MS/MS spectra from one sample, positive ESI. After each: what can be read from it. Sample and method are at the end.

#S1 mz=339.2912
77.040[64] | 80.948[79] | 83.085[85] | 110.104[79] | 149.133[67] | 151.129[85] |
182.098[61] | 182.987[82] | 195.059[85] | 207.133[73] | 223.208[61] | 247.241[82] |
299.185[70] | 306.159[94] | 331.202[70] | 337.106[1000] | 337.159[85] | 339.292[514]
Ion formula C21H39O3+; adduct and structure open. This scan alone may not settle the call. tR 426 s.

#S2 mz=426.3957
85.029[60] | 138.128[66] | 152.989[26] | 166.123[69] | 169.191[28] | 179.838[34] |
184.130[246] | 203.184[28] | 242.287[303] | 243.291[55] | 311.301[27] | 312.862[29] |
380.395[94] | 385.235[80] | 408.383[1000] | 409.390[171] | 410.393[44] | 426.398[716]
Ion formula C26H52NO3+; adduct and structure open. This scan alone may not settle the call. tR 465 s.
Annotated peaks: m/z 85.029 C4H5O2+ | m/z 138.128 C9H16N+ | m/z 166.123 C10H16NO+ | m/z 408.383 C26H50NO2+ loss of H2O | m/z 426.398 C26H52NO3+ precursor

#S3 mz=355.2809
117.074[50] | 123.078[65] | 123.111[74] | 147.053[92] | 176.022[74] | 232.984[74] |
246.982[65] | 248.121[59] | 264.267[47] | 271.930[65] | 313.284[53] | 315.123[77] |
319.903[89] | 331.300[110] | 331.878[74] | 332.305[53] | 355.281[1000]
Ion formula probably C19H40NaO4+. Another ion of the same compound would help confirm this. tR 394 s.

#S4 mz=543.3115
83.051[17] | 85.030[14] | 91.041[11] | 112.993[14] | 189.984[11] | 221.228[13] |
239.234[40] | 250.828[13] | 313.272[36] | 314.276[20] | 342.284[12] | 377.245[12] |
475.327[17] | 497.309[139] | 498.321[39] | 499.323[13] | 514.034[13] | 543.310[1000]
Precursor loses CH2O2 to 497.309. Low-mass fragments fit 85.030 C4H5O2+. tR 395 s.

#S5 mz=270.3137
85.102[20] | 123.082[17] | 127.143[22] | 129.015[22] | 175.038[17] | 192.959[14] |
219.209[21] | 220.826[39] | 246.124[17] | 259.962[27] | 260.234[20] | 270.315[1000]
Ion formula probably C18H40N+. This scan alone may not settle the call. tR 390 s.

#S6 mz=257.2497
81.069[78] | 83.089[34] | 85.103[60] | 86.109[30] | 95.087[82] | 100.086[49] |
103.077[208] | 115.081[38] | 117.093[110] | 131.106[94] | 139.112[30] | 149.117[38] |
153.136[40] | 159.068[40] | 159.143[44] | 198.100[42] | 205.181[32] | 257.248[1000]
Ion formula probably C16H33O2+. This scan alone may not settle the call. tR 448 s.

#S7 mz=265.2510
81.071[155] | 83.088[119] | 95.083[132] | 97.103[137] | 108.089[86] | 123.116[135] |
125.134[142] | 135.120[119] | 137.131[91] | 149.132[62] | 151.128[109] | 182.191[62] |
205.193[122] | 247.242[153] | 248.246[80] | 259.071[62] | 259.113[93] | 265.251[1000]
Ion formula probably C18H33O+. tR 381 s.

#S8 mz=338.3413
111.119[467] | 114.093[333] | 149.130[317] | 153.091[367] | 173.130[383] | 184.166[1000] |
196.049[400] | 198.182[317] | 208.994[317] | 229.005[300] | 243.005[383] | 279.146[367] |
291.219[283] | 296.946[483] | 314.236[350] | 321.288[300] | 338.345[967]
Ion formula probably C22H44NO+. This scan alone may not settle the call. tR 420 s.

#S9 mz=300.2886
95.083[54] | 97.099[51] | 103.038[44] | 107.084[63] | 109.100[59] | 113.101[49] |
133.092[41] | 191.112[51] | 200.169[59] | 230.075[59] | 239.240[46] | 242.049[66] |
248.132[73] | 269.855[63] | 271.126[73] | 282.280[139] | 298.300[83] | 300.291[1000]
Ion formula probably C18H38NO2+. tR 397 s.

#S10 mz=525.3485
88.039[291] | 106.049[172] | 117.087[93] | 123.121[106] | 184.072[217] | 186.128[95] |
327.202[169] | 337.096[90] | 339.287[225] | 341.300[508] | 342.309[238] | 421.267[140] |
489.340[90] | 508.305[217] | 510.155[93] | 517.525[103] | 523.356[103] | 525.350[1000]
Low-mass fragments fit 106.049 C3H8NO3+, 88.039 C3H6NO2+. tR 399 s.

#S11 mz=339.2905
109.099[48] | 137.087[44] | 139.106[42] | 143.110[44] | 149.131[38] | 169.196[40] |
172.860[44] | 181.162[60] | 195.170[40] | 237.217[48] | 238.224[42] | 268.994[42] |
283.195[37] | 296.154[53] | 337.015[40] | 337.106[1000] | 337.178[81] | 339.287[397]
Ion formula probably C21H39O3+. This scan alone may not settle the call. Some main peaks are unassigned, so the spectrum may be mixed. tR 445 s.

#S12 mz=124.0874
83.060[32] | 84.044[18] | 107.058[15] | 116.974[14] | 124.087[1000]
Ion formula probably C6H10N3+. This scan alone may not settle the call. tR 463 s.

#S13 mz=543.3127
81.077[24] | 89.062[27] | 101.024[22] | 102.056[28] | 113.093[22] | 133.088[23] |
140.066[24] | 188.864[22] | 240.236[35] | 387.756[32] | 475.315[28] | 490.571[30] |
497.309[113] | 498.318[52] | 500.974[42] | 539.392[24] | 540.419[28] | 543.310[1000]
Precursor loses CH2O2 to 497.309. Low-mass fragments fit 102.056 C4H8NO2+, 101.024 C4H5O3+. tR 397 s.

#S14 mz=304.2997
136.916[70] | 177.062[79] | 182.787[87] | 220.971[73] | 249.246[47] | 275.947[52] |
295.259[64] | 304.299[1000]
Ion formula probably C21H38N+. tR 394 s.

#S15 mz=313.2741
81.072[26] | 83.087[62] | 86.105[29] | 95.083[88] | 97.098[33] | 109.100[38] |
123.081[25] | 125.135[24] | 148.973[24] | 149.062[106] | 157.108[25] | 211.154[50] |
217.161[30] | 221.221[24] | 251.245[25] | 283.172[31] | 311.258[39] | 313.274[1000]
C19H37O3+; most likely C19H36O3 as [M+H]+. No structure assigned. tR 416 s.

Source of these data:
Sample origin: Homo sapiens
Mass spectrometer: impact
Study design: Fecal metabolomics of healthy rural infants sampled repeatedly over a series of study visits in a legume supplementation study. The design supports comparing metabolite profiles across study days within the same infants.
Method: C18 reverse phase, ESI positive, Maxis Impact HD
Clinical group: healthy
Time: day 24
Extract: ethanol-water (9:1)
Material: feces
Dataset: Malawi Legume Study
Repository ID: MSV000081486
